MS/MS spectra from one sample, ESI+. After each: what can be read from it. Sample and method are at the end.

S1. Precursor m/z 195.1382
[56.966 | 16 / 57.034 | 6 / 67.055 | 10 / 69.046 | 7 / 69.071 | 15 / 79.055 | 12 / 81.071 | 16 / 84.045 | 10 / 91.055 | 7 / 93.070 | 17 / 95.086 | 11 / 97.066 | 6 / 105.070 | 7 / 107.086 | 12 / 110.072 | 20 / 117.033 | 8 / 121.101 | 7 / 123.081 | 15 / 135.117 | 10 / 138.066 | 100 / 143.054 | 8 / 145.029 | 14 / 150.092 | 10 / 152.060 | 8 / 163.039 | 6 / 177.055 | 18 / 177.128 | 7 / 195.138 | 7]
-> Best ion formula, uncertain: C12H19O2+. The call may need more than this one scan. Energy setting: 27.5.

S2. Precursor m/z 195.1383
[55.055 | 9 = C4H7+ / 56.966 | 17 / 67.055 | 32 = C5H7+ / 69.071 | 11 = C5H9+ / 79.055 | 28 = C6H7+ / 81.034 | 8 = C5H5O+ / 81.071 | 66 = C6H9+ / 91.055 | 18 = C7H7+ / 93.071 | 44 = C7H9+ / 95.086 | 25 = C7H11+ / 105.070 | 10 = C8H9+ loss of C4H10O2 / 107.086 | 19 = C8H11+ loss of C4H8O2 / 109.065 | 9 = C7H9O+ loss of C5H10O / 110.072 | 19 / 117.034 | 18 / 131.086 | 8 = C10H11+ loss of C2H8O2 / 133.102 | 12 = C10H13+ loss of C2H6O2 / 135.117 | 20 = C10H15+ loss of C2H4O2 / 138.066 | 100 / 145.029 | 24 / 149.060 | 9 / 149.133 | 13 = C11H17+ loss of CH2O2 / 159.117 | 9 = C12H15+ loss of 2 H2O / 172.028 | 8 / 177.055 | 33 / 177.128 | 11 = C12H17O+ loss of H2O / 181.033 | 8 / 195.138 | 11 = C12H19O2+ (precursor)]
-> Ion formula C12H19O2+; adduct and structure open. Energy setting: 27.5.

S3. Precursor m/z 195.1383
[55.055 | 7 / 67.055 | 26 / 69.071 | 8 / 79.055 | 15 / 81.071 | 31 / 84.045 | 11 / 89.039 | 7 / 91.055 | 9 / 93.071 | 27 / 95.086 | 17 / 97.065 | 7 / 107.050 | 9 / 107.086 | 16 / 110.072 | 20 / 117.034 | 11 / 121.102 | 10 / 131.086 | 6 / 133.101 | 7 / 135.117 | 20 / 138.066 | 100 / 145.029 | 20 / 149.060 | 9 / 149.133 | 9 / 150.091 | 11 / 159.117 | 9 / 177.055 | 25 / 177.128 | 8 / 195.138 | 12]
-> Ion formula C12H19O2+; adduct and structure open. Energy setting: 27.5.

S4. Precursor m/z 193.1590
[55.055 | 17 = C4H7+ / 67.055 | 32 = C5H7+ / 69.071 | 10 = C5H9+ / 79.055 | 15 = C6H7+ / 81.071 | 23 = C6H9+ / 85.065 | 26 = C5H9O+ / 91.055 | 17 = C7H7+ / 93.070 | 28 = C7H9+ / 95.050 | 9 = C6H7O+ loss of C7H14 / 95.086 | 23 = C7H11+ loss of C6H10O / 99.081 | 100 = C6H11O+ loss of C7H10 / 105.070 | 45 = C8H9+ loss of C5H12O / 107.086 | 26 = C8H11+ loss of C5H10O / 109.065 | 11 = C7H9O+ loss of C6H12 / 109.102 | 65 = C8H13+ loss of C5H8O / 119.086 | 22 = C9H11+ loss of C4H10O / 121.102 | 10 = C9H13+ loss of C4H8O / 123.081 | 10 = C8H11O+ loss of C5H10 / 123.117 | 8 = C9H15+ loss of C4H6O / 133.065 | 17 / 133.101 | 39 = C10H13+ loss of C3H8O / 135.117 | 29 = C10H15+ loss of C3H6O / 137.096 | 29 = C9H13O+ loss of C4H8 / 147.117 | 8 = C11H15+ loss of C2H6O / 151.112 | 9 = C10H15O+ loss of C3H6 / 161.060 | 13 / 175.148 | 10 = C13H19+ loss of H2O / 193.159 | 67 = C13H21O+ (precursor)]
-> Likely formula C13H20O ([M+H]+, ion C13H21O+). Energy setting: 27.5.
Structure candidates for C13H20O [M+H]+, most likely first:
  Ionone, CC(=O)C=CC1C(C)=CCCC1(C)C, p=0.13
  pseudoionone, CC(=O)C=CC=C(C)CCC=C(C)C, p=0.13
  Edulan II, CC1CC=C2C(C)(C)CC=CC2(C)O1, p=0.03
  other, p=0.71

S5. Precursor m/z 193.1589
[55.055 | 23 = C4H7+ / 67.055 | 46 = C5H7+ / 69.071 | 18 = C5H9+ / 79.055 | 20 = C6H7+ / 81.071 | 37 = C6H9+ / 85.065 | 27 = C5H9O+ / 91.055 | 23 = C7H7+ / 93.070 | 36 = C7H9+ / 95.050 | 15 = C6H7O+ loss of C7H14 / 95.086 | 39 = C7H11+ loss of C6H10O / 99.081 | 90 = C6H11O+ loss of C7H10 / 105.070 | 58 = C8H9+ loss of C5H12O / 107.086 | 36 = C8H11+ loss of C5H10O / 109.065 | 15 = C7H9O+ loss of C6H12 / 109.102 | 78 = C8H13+ loss of C5H8O / 119.086 | 32 = C9H11+ loss of C4H10O / 121.102 | 26 = C9H13+ loss of C4H8O / 123.081 | 16 = C8H11O+ loss of C5H10 / 123.117 | 15 = C9H15+ loss of C4H6O / 133.065 | 31 / 133.101 | 46 = C10H13+ loss of C3H8O / 135.117 | 46 = C10H15+ loss of C3H6O / 137.096 | 31 = C9H13O+ loss of C4H8 / 147.117 | 13 = C11H15+ loss of C2H6O / 151.112 | 14 = C10H15O+ loss of C3H6 / 161.060 | 28 / 175.148 | 25 = C13H19+ loss of H2O / 193.159 | 100 = C13H21O+ (precursor)]
-> Likely formula C13H20O ([M+H]+, ion C13H21O+). Energy setting: 27.5.
Structure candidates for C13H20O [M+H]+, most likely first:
  Ionone, CC(=O)C=CC1C(C)=CCCC1(C)C, p=0.13
  pseudoionone, CC(=O)C=CC=C(C)CCC=C(C)C, p=0.13
  Edulan II, CC1CC=C2C(C)(C)CC=CC2(C)O1, p=0.03
  other, p=0.71

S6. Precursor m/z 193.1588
[55.055 | 13 = C4H7+ / 57.071 | 5 = C4H9+ / 59.050 | 4 = C3H7O+ / 67.055 | 28 = C5H7+ / 69.071 | 9 = C5H9+ / 79.055 | 9 = C6H7+ / 81.071 | 16 = C6H9+ / 83.086 | 3 / 85.065 | 23 = C5H9O+ / 91.055 | 8 = C7H7+ / 93.071 | 18 = C7H9+ / 95.050 | 4 = C6H7O+ loss of C7H14 / 95.086 | 17 = C7H11+ loss of C6H10O / 99.081 | 100 = C6H11O+ loss of C7H10 / 105.070 | 9 = C8H9+ loss of C5H12O / 107.086 | 21 = C8H11+ loss of C5H10O / 109.065 | 5 = C7H9O+ loss of C6H12 / 109.102 | 55 = C8H13+ loss of C5H8O / 119.086 | 11 = C9H11+ loss of C4H10O / 121.101 | 5 = C9H13+ loss of C4H8O / 123.081 | 7 = C8H11O+ loss of C5H10 / 123.117 | 6 = C9H15+ loss of C4H6O / 133.101 | 16 = C10H13+ loss of C3H8O / 135.117 | 23 = C10H15+ loss of C3H6O / 137.096 | 18 = C9H13O+ loss of C4H8 / 151.112 | 5 = C10H15O+ loss of C3H6 / 175.149 | 6 = C13H19+ loss of H2O / 193.159 | 55 = C13H21O+ (precursor)]
-> Likely formula C13H20O ([M+H]+, ion C13H21O+). Energy setting: 27.5.
Structure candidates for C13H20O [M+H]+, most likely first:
  Ionone, CC(=O)C=CC1C(C)=CCCC1(C)C, p=0.13
  pseudoionone, CC(=O)C=CC=C(C)CCC=C(C)C, p=0.13
  Edulan II, CC1CC=C2C(C)(C)CC=CC2(C)O1, p=0.03
  other, p=0.71

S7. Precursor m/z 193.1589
[55.055 | 15 = C4H7+ / 57.071 | 16 = C4H9+ / 67.055 | 16 = C5H7+ / 81.071 | 29 = C6H9+ / 83.050 | 28 = C5H7O+ / 91.055 | 15 = C7H7+ / 93.071 | 25 = C7H9+ / 95.086 | 31 = C7H11+ loss of C6H10O / 98.976 | 100 / 105.070 | 41 = C8H9+ loss of C5H12O / 107.086 | 33 = C8H11+ loss of C5H10O / 109.102 | 40 = C8H13+ loss of C5H8O / 116.986 | 21 / 119.086 | 38 = C9H11+ loss of C4H10O / 121.102 | 18 = C9H13+ loss of C4H8O / 123.044 | 12 / 123.081 | 16 = C8H11O+ loss of C5H10 / 123.117 | 12 = C9H15+ loss of C4H6O / 133.065 | 12 / 133.101 | 63 = C10H13+ loss of C3H8O / 135.117 | 52 = C10H15+ loss of C3H6O / 137.096 | 15 = C9H13O+ loss of C4H8 / 147.117 | 14 = C11H15+ loss of C2H6O / 158.997 | 54 / 170.070 | 17 / 175.148 | 45 = C13H19+ loss of H2O / 177.007 | 27 / 193.159 | 67 = C13H21O+ (precursor)]
-> Likely formula C13H20O ([M+H]+, ion C13H21O+). Energy setting: 27.5.
Structure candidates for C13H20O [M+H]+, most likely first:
  beta-ionone, CC(=O)C=CC1=C(C)CCCC1(C)C, p=0.37
  pseudoionone, CC(=O)C=CC=C(C)CCC=C(C)C, p=0.17
  other, p=0.46

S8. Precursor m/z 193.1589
[55.055 | 21 = C4H7+ / 57.071 | 6 = C4H9+ / 59.050 | 6 = C3H7O+ / 67.055 | 35 = C5H7+ / 69.071 | 11 = C5H9+ / 79.055 | 10 = C6H7+ / 81.071 | 23 = C6H9+ / 83.050 | 7 = C5H7O+ / 85.066 | 28 = C5H9O+ / 91.055 | 8 = C7H7+ / 93.071 | 32 = C7H9+ / 95.049 | 6 = C6H7O+ loss of C7H14 / 95.086 | 26 = C7H11+ loss of C6H10O / 99.081 | 100 = C6H11O+ loss of C7H10 / 105.070 | 13 = C8H9+ loss of C5H12O / 107.086 | 33 = C8H11+ loss of C5H10O / 109.065 | 10 = C7H9O+ loss of C6H12 / 109.102 | 75 = C8H13+ loss of C5H8O / 119.086 | 25 = C9H11+ loss of C4H10O / 121.102 | 11 = C9H13+ loss of C4H8O / 123.081 | 11 = C8H11O+ loss of C5H10 / 123.117 | 8 = C9H15+ loss of C4H6O / 133.101 | 35 = C10H13+ loss of C3H8O / 135.117 | 48 = C10H15+ loss of C3H6O / 137.096 | 24 = C9H13O+ loss of C4H8 / 151.112 | 9 = C10H15O+ loss of C3H6 / 175.148 | 20 = C13H19+ loss of H2O / 193.159 | 74 = C13H21O+ (precursor)]
-> Likely formula C13H20O ([M+H]+, ion C13H21O+). Energy setting: 27.5.
Structure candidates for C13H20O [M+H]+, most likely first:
  Ionone, CC(=O)C=CC1C(C)=CCCC1(C)C, p=0.13
  pseudoionone, CC(=O)C=CC=C(C)CCC=C(C)C, p=0.13
  Edulan II, CC1CC=C2C(C)(C)CC=CC2(C)O1, p=0.03
  other, p=0.71

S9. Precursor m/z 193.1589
[55.055 | 16 = C4H7+ / 57.071 | 5 = C4H9+ / 59.050 | 5 = C3H7O+ / 67.055 | 31 = C5H7+ / 69.071 | 9 = C5H9+ / 79.055 | 10 = C6H7+ / 81.071 | 16 = C6H9+ / 83.086 | 5 = C6H11+ / 85.066 | 24 = C5H9O+ / 91.055 | 5 = C7H7+ / 93.071 | 19 = C7H9+ / 95.050 | 5 = C6H7O+ loss of C7H14 / 95.086 | 18 = C7H11+ loss of C6H10O / 99.081 | 100 = C6H11O+ loss of C7H10 / 105.070 | 8 = C8H9+ loss of C5H12O / 107.086 | 24 = C8H11+ loss of C5H10O / 109.065 | 5 = C7H9O+ loss of C6H12 / 109.102 | 60 = C8H13+ loss of C5H8O / 119.086 | 13 = C9H11+ loss of C4H10O / 121.101 | 7 = C9H13+ loss of C4H8O / 123.081 | 9 = C8H11O+ loss of C5H10 / 123.117 | 6 = C9H15+ loss of C4H6O / 133.102 | 19 = C10H13+ loss of C3H8O / 135.117 | 28 = C10H15+ loss of C3H6O / 137.096 | 20 = C9H13O+ loss of C4H8 / 151.112 | 6 = C10H15O+ loss of C3H6 / 175.148 | 9 = C13H19+ loss of H2O / 193.159 | 52 = C13H21O+ (precursor)]
-> Likely formula C13H20O ([M+H]+, ion C13H21O+). Energy setting: 27.5.
Structure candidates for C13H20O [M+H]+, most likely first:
  Ionone, CC(=O)C=CC1C(C)=CCCC1(C)C, p=0.13
  pseudoionone, CC(=O)C=CC=C(C)CCC=C(C)C, p=0.13
  Edulan II, CC1CC=C2C(C)(C)CC=CC2(C)O1, p=0.03
  other, p=0.71

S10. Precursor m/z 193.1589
[55.055 | 26 = C4H7+ / 65.039 | 11 = C5H5+ / 67.055 | 36 = C5H7+ / 69.071 | 20 = C5H9+ / 79.055 | 22 = C6H7+ / 81.071 | 37 = C6H9+ / 83.050 | 27 = C5H7O+ / 85.066 | 24 = C5H9O+ / 91.055 | 18 = C7H7+ / 93.071 | 30 = C7H9+ / 95.086 | 28 = C7H11+ loss of C6H10O / 99.081 | 100 = C6H11O+ loss of C7H10 / 105.070 | 32 = C8H9+ loss of C5H12O / 107.086 | 36 = C8H11+ loss of C5H10O / 109.065 | 19 = C7H9O+ loss of C6H12 / 109.102 | 62 = C8H13+ loss of C5H8O / 119.086 | 30 = C9H11+ loss of C4H10O / 121.102 | 12 = C9H13+ loss of C4H8O / 123.044 | 12 / 123.081 | 14 = C8H11O+ loss of C5H10 / 133.065 | 18 / 133.101 | 43 = C10H13+ loss of C3H8O / 135.117 | 38 = C10H15+ loss of C3H6O / 137.097 | 21 = C9H13O+ loss of C4H8 / 149.024 | 36 / 151.112 | 11 = C10H15O+ loss of C3H6 / 175.148 | 18 = C13H19+ loss of H2O / 193.159 | 75 = C13H21O+ (precursor)]
-> Likely formula C13H20O ([M+H]+, ion C13H21O+). Energy setting: 27.5.
Structure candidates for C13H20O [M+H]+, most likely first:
  Ionone, CC(=O)C=CC1C(C)=CCCC1(C)C, p=0.13
  pseudoionone, CC(=O)C=CC=C(C)CCC=C(C)C, p=0.13
  Edulan II, CC1CC=C2C(C)(C)CC=CC2(C)O1, p=0.03
  other, p=0.71

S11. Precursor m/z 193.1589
[55.055 | 21 = C4H7+ / 57.071 | 6 = C4H9+ / 59.050 | 6 = C3H7O+ / 67.055 | 35 = C5H7+ / 69.071 | 11 = C5H9+ / 79.055 | 10 = C6H7+ / 81.071 | 23 = C6H9+ / 83.050 | 7 = C5H7O+ / 85.066 | 28 = C5H9O+ / 91.055 | 8 = C7H7+ / 93.071 | 32 = C7H9+ / 95.049 | 6 = C6H7O+ loss of C7H14 / 95.086 | 26 = C7H11+ loss of C6H10O / 99.081 | 100 = C6H11O+ loss of C7H10 / 105.070 | 13 = C8H9+ loss of C5H12O / 107.086 | 33 = C8H11+ loss of C5H10O / 109.065 | 10 = C7H9O+ loss of C6H12 / 109.102 | 75 = C8H13+ loss of C5H8O / 119.086 | 25 = C9H11+ loss of C4H10O / 121.102 | 11 = C9H13+ loss of C4H8O / 123.081 | 11 = C8H11O+ loss of C5H10 / 123.117 | 8 = C9H15+ loss of C4H6O / 133.101 | 35 = C10H13+ loss of C3H8O / 135.117 | 48 = C10H15+ loss of C3H6O / 137.096 | 24 = C9H13O+ loss of C4H8 / 151.112 | 9 = C10H15O+ loss of C3H6 / 175.148 | 20 = C13H19+ loss of H2O / 193.159 | 74 = C13H21O+ (precursor)]
-> Likely formula C13H20O ([M+H]+, ion C13H21O+). Energy setting: 27.5.
Structure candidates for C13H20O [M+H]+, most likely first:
  Ionone, CC(=O)C=CC1C(C)=CCCC1(C)C, p=0.13
  pseudoionone, CC(=O)C=CC=C(C)CCC=C(C)C, p=0.13
  Edulan II, CC1CC=C2C(C)(C)CC=CC2(C)O1, p=0.03
  other, p=0.71

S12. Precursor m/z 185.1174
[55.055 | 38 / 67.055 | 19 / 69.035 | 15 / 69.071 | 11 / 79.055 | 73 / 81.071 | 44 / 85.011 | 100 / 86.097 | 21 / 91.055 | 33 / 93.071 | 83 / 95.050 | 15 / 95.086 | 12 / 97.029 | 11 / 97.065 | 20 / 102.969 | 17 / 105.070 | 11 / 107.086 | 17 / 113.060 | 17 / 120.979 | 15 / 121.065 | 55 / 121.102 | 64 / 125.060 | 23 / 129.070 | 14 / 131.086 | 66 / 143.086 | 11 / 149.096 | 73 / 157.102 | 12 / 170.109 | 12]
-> Precursor loses 2 H2O to 149.096, 3 H2O to 131.086, CH2O2 + H2O to 121.102. Fragments with one fitting formula: 125.060 C7H9O2+, 121.102 C9H13+, 113.060 C6H9O2+, 107.086 C8H11+, 97.065 C6H9O+, 97.029 C5H5O2+, 95.086 C7H11+, 95.050 C6H7O+, 93.071 C7H9+. Energy setting: 27.5.

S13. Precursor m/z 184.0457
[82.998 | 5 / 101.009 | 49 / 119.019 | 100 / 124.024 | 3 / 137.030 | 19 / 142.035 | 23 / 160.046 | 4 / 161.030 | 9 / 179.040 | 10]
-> Likely magnesium adduct ion: MgC6H10NO4+. Energy setting: 27.5.

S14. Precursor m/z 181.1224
[55.055 | 3 / 56.966 | 8 / 57.071 | 22 = C4H9+ / 69.071 | 3 / 79.055 | 9 = C6H7+ / 81.034 | 7 = C5H5O+ / 81.071 | 5 = C6H9+ / 83.050 | 48 = C5H7O+ loss of C6H10O / 91.055 | 3 / 93.071 | 7 = C7H9+ loss of C4H8O2 / 95.050 | 16 = C6H7O+ loss of C5H10O / 97.065 | 23 = C6H9O+ loss of C5H8O / 98.976 | 100 / 105.070 | 4 = C8H9+ loss of C3H8O2 / 107.086 | 10 = C8H11+ loss of C3H6O2 / 108.081 | 10 / 116.986 | 53 / 121.065 | 3 / 121.102 | 12 = C9H13+ loss of C2H4O2 / 125.060 | 60 = C7H9O2+ loss of C4H8 / 134.997 | 14 / 135.117 | 7 = C10H15+ loss of CH2O2 / 136.076 | 18 / 140.002 | 6 / 145.101 | 12 = C11H13+ loss of 2 H2O / 158.013 | 4 / 163.112 | 96 = C11H15O+ loss of H2O / 181.122 | 29 = C11H17O2+ (precursor)]
-> Likely formula C11H16O2 ([M+H]+, ion C11H17O2+). Energy setting: 27.5.

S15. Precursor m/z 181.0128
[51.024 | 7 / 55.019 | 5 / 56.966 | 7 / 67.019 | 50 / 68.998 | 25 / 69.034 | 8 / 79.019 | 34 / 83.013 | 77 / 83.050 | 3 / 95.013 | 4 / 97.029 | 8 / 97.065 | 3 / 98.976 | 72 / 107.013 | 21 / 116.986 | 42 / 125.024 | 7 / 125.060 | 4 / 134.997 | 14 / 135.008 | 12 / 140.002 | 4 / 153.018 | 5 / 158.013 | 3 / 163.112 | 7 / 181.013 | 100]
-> Precursor loses CH2O2 to 135.008, C2H2O3 to 107.013. Fragments with one fitting formula: 125.024 C6H5O3+, 97.029 C5H5O2+, 95.013 C5H3O2+. Energy setting: 27.5.

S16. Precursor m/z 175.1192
[56.966 | 21 / 60.057 | 35 / 70.066 | 100 = C4H8N+ / 72.082 | 5 = C4H10N+ / 97.029 | 3 / 98.976 | 6 / 101.009 | 6 / 103.025 | 3 / 110.976 | 8 / 112.088 | 4 = C5H10N3+ loss of CH5NO2 / 116.071 | 24 = C5H10NO2+ (*CCCC(N)C(=O)O) / 119.019 | 12 / 128.986 | 7 / 130.065 | 19 / 130.098 | 11 = C5H12N3O+ loss of CH3NO / 132.045 | 18 / 133.035 | 10 / 156.982 | 5 / 157.076 | 7 / 158.060 | 19 / 158.093 | 8 = C6H12N3O2+ loss of NH3 / 175.119 | 21 = C6H15N4O2+ (precursor)]
-> Likely Arginine, NC(N)=NCCCC(N)C(=O)O (C6H14N4O2, [M+H]+). Class: Carboxylic acids and derivatives. Energy setting: 27.5.
Structure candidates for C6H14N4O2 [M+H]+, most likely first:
  Arginine, NC(N)=NCCCC(N)C(=O)O, p=0.82
  other, p=0.18

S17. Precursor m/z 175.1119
[56.966 | 9 / 57.034 | 92 = C3H5O+ / 67.055 | 5 = C5H7+ / 69.071 | 5 = C5H9+ / 74.932 | 3 / 79.055 | 4 / 81.071 | 5 = C6H9+ loss of C6H6O / 91.055 | 21 = C7H7+ loss of C5H8O / 92.901 | 4 / 95.086 | 3 / 98.985 | 100 / 105.070 | 13 = C8H9+ loss of C4H6O / 117.070 | 6 = C9H9+ loss of C3H6O / 119.086 | 72 = C9H11+ loss of C3H4O / 129.070 | 4 = C10H9+ loss of C2H6O / 133.065 | 5 = C9H9O+ loss of C3H6 / 133.101 | 18 = C10H13+ loss of C2H2O / 142.078 | 6 / 147.080 | 5 = C10H11O+ loss of C2H4 / 147.117 | 7 = C11H15+ loss of CO / 151.939 | 4 / 157.101 | 7 = C12H13+ loss of H2O / 175.112 | 39 = C12H15O+ (precursor)]
-> Ion formula C12H15O+; adduct and structure open. Energy setting: 27.5.

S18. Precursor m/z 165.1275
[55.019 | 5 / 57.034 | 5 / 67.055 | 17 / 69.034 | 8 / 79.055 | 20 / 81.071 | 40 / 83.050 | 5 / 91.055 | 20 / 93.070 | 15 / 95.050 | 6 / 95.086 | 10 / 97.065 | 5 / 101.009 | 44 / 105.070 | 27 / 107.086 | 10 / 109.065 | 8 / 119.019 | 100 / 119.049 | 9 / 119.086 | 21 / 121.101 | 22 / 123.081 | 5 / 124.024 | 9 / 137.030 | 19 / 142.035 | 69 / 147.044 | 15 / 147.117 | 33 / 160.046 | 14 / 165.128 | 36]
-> Ion formula C11H17O+; adduct and structure open. Energy setting: 27.5.

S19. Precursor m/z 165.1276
[55.055 | 16 = C4H7+ / 67.055 | 66 = C5H7+ loss of C6H10O / 69.034 | 21 = C4H5O+ loss of C7H12 / 69.071 | 11 = C5H9+ loss of C6H8O / 79.055 | 32 = C6H7+ loss of C5H10O / 81.071 | 79 = C6H9+ loss of C5H8O / 91.055 | 68 = C7H7+ loss of C4H10O / 93.071 | 40 = C7H9+ loss of C4H8O / 95.050 | 16 = C6H7O+ loss of C5H10 / 95.086 | 50 = C7H11+ loss of C4H6O / 101.009 | 39 / 105.070 | 88 = C8H9+ loss of C3H8O / 107.086 | 40 = C8H11+ loss of C3H6O / 109.065 | 23 = C7H9O+ loss of C4H8 / 109.102 | 16 = C8H13+ loss of C3H4O / 119.019 | 100 / 119.049 | 46 / 119.086 | 48 = C9H11+ loss of C2H6O / 121.101 | 61 = C9H13+ loss of C2H4O / 123.081 | 18 = C8H11O+ loss of C3H6 / 123.117 | 18 = C9H15+ loss of C2H2O / 137.030 | 19 / 137.096 | 47 = C9H13O+ loss of C2H4 / 142.035 | 60 / 147.044 | 78 / 147.117 | 69 = C11H15+ loss of H2O / 160.046 | 17 / 165.128 | 80 = C11H17O+ (precursor)]
-> Ion formula C11H17O+; adduct and structure open. Energy setting: 27.5.
Structure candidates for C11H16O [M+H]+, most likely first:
  undeca-2,5,8-trienal, CCC=CCC=CCC=CC=O, p=0.17
  other, p=0.83

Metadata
Source given for the study: Rhynchosia volubilis
Acquired on: Q Exactive
Project: Reference metabolome of Rhynchosia volubilis, several tissues, redundant spectra removed
